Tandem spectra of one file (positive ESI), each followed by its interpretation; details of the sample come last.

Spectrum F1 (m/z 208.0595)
main peaks, over 15%: 67.0543 [C5H7+] / 84.0446 [C4H6NO+] / 95.0125 [C5H3O2+] / 106.0650 [C7H8N+] / 134.0589 [C8H8NO+ (loss of C2H2O3)] / 136.0708. other peaks, up to 15%: 53.0397 / 58.0653 / 62.0224 / 67.0375 / 74.0594 / 79.0555 / 96.0420 / 116.0480 / 147.0439 [C9H7O2+ (loss of CH3NO2)] / 148.0383 [C8H6NO2+ (loss of C2H4O2)] / 162.0542 [C9H8NO2+ (loss of CH2O2)] / 208.0619 [precursor].
Assignment: Best ion formula, uncertain: C10H10NO4+. Confidence 0.86. Elutes at 39.9 min.

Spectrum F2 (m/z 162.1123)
main peaks, over 15%: 43.0183 [C2H3O+] / 44.0501 [C2H6N+] / 55.0546 [C4H7+] / 60.0817 [C3H10N+] / 85.0291 [C4H5O2+ (loss of C3H11NO)] / 93.0715 / 102.0902 [C5H12NO+ (loss of C2H4O2)] / 103.0370 / 116.0499 / 145.0731 / 162.1120 [precursor]. other peaks, up to 15%: 43.0386 / 55.0759.
Assignment: The ion is C7H16NO3+. Confidence 1.00. Elutes at 40.5 min.

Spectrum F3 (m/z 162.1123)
main peaks, over 15%: 43.0180 [C2H3O+] / 60.0818 / 85.0282 [C4H5O2+ (loss of C3H11NO)] / 102.0911 [C5H12NO+ (loss of C2H4O2)] / 103.0379 [C4H7O3+ (loss of C3H9N)]. other peaks, up to 15%: 55.0171 / 55.0278 / 55.0514 / 56.0510 / 57.0343 / 81.0566 / 162.1102.
Assignment: The ion is C7H16NO3+. Confidence 1.00. Elutes at 35.7 min.

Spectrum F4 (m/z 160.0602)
main peaks, over 15%: 45.0336 [C2H5O+] / 56.0506 / 74.0592 [C3H8NO+ (loss of C3H2O3)] / 84.0801 / 86.0601 [C4H8NO+ (loss of C2H2O3)] / 114.0530. other peaks, up to 15%: 42.0331 [C2H4N+] / 45.0595 / 60.0412 / 84.1144 / 88.0411.
Assignment: Ion C6H10NO4+, likely [M+H]+ of C6H9NO4; structure open. Class: Carboxylic acids and derivatives. Confidence 0.92. Elutes at 43.2 min.
Ranked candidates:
- 0.16 2-(2-oxomorpholin-4-yl)acetic acid, O=C(O)CN1CCOC(=O)C1 as [M+H]+
- 0.16 N-(2-hydroxyethyl)iminodiacetic acid, O=C(O)CN(CCO)CC(=O)O as [M+H-H2O]+
- 0.07 4-(2-hydroxyethyl)morpholine-2,5-dione, O=C1CN(CCO)C(=O)CO1 as [M+H]+
- 0.61 not listed

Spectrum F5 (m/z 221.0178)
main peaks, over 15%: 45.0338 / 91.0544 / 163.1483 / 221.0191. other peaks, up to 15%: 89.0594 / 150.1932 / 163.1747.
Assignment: No formula scored well. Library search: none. Elutes at 35.3 min.

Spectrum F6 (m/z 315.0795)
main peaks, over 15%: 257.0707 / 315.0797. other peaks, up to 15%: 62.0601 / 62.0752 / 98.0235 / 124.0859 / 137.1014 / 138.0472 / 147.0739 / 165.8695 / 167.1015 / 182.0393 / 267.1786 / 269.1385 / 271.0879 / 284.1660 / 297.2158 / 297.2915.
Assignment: Best ion formula, uncertain: C10H16N2NaO8+. Elutes at 44.3 min.

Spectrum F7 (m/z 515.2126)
main peaks, over 15%: 104.1072 [C5H14NO+] / 258.1093 [C8H21NO6P+]. other peaks, up to 15%: 45.0436 / 80.0228 / 89.0551 / 101.0597 [C5H9O2+] / 105.1054 / 141.0915 / 244.1929 / 258.0737 / 258.9787 / 259.1126 / 260.1581 / 280.0873 [C10H20NO4P2+] / 324.1013 / 453.2751 / 488.3648 / 515.2164 [precursor].
Assignment: [2M+H]+ of C8H20NO6P; best candidate, uncertain: Glycero-3-phosphocholine, C[N+](C)(C)CCOP(=O)([O-])OCC(O)CO. This ion alone may not settle the call. Confidence 0.61. Elutes at 35.6 min.

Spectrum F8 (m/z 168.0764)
main peaks, over 15%: 68.0504 [C4H6N+] / 80.0494 [C5H6N+ (loss of C2H4N2O2)] / 82.0504 / 94.0735 / 95.0609 [C5H7N2+ (loss of C2H3NO2)] / 96.0438 [C5H6NO+ (loss of C2H4N2O)] / 122.0587 / 168.0728. other peaks, up to 15%: 54.0332 [C3H4N+] / 81.0467 / 107.0572 / 140.1142.
Assignment: [M+H]+ of C7H9N3O2; best candidate, uncertain: Spinacine, O=C(O)C1Cc2[nH]cnc2CN1. Class: Carboxylic acids and derivatives. Confidence 0.53. Elutes at 36.1 min.
Ranked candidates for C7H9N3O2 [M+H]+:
- 0.53 Spinacine, O=C(O)C1Cc2[nH]cnc2CN1
- 0.04 2-amino-3-pyrazin-2-ylpropanoic acid, NC(Cc1cnccn1)C(=O)O
- 0.03 2-amino-3-pyridazin-4-ylpropanoic acid, NC(Cc1ccnnc1)C(=O)O
- 0.40 not listed

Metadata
Species: Homo sapiens
Mass spectrometer: 6545 Q-TOF LC/MS
Dose: 12 uL injection
Dataset: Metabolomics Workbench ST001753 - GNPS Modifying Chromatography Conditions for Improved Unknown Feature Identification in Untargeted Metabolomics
Keywords: GNPS
MassIVE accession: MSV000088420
